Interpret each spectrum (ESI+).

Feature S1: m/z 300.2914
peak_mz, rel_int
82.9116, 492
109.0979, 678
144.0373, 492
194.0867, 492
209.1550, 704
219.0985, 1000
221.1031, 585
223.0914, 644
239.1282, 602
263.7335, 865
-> Ion formula probably C18H38NO2+. This scan alone may not settle the call. Eluted at 181 s.

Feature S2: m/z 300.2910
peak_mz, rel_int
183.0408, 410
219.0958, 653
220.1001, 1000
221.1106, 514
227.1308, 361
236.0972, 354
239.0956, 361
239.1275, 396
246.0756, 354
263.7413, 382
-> Ion formula probably C18H38NO2+. This scan alone may not settle the call. Eluted at 183 s.

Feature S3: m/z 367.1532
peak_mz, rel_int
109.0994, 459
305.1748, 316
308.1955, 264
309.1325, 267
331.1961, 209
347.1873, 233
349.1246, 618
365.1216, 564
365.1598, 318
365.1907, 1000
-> Ion formula probably C20H24NaO5+. Another ion of the same compound would help confirm this. Eluted at 184 s.

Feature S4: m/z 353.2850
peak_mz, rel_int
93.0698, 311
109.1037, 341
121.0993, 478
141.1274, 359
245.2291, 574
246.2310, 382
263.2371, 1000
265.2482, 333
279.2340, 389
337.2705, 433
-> Ion formula probably C25H37O+. Another ion of the same compound would help confirm this. Eluted at 370 s.

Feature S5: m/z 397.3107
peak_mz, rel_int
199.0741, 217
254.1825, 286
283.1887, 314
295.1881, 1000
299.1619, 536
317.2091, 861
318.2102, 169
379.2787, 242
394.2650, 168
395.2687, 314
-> Ion formula probably C27H41O2+. This scan alone may not settle the call. Much of the strong signal is not assigned to this ion. Eluted at 385 s.

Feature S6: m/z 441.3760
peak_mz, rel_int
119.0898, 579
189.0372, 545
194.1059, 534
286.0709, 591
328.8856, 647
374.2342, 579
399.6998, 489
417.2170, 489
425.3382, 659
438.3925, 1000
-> Ion formula probably C30H49O2+. This scan alone may not settle the call. Eluted at 579 s.

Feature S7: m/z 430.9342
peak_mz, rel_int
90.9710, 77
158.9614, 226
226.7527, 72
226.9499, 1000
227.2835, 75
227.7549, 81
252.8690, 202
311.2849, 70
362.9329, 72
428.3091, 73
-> Reads as inorganic or metal-containing ion. This scan alone may not settle the call. Eluted at 669 s.

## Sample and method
Sample origin: Cyanobacteria
Instrument: maXis
Preparation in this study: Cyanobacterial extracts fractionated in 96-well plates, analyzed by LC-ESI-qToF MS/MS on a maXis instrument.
Method: LC-ESI-qToF MS/MS, maXis
Data set: Cyanobacteria
